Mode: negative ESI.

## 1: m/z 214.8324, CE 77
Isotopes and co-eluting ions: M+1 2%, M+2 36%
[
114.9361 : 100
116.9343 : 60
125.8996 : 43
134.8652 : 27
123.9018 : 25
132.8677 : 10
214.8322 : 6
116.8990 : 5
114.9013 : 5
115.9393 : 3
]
Reads as inorganic or metal-containing ion. tR 770 s.

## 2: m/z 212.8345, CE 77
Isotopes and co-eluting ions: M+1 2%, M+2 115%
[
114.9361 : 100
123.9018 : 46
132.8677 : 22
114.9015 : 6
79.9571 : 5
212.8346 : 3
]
Reads as inorganic or metal-containing ion. tR 770 s.

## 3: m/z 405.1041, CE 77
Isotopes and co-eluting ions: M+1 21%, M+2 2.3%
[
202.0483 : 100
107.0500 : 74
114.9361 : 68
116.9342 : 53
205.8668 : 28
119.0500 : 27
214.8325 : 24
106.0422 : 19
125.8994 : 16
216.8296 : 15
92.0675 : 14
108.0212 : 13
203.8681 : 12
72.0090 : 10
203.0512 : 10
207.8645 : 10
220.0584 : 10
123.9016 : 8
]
Possibly a dimer of the ion at 202.0483. Formula: undetermined. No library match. tR 771 s.

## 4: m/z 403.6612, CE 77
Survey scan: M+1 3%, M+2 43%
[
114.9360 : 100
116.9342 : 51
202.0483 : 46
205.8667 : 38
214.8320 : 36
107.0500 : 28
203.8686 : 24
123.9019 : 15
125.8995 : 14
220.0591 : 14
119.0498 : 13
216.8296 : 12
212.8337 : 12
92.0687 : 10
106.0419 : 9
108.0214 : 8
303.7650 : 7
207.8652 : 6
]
Reads as inorganic or metal-containing ion. tR 767 s.

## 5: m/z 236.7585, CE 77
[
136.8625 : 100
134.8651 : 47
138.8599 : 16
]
Reads as inorganic or metal-containing ion. tR 770 s.

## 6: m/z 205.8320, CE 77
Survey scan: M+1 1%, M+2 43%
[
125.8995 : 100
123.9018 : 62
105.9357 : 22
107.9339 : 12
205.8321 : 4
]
Reads as inorganic or metal-containing ion. tR 774 s.

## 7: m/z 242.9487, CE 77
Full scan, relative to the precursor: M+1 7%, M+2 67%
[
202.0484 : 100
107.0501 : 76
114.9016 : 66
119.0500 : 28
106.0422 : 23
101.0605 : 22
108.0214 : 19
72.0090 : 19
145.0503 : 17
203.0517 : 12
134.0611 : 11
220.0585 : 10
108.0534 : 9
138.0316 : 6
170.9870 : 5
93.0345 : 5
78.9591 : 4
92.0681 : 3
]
Formula: undetermined. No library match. tR 770 s.

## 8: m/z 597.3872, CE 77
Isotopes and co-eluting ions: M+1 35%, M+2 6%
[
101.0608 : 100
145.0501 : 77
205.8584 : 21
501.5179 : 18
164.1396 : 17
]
Formula: undetermined. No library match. tR 768 s.

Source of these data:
MS platform: Thermo Q Exactive Orbitrap
Study design: Ovarian cancer cell lines OVCAR-5 and CaOV3 and their carboplatin-resistant derivatives were compared by untargeted metabolomics to find features of chemoresistance. Media-only controls, extraction blanks and pooled QCs were also run.
This injection: method: MS/MS negative mode; run type: pooled QC; chromatography: HILIC; SeQuant ZIC-pHILIC (150 x 4.2 mm, 5 um); material: Cultured cells
Data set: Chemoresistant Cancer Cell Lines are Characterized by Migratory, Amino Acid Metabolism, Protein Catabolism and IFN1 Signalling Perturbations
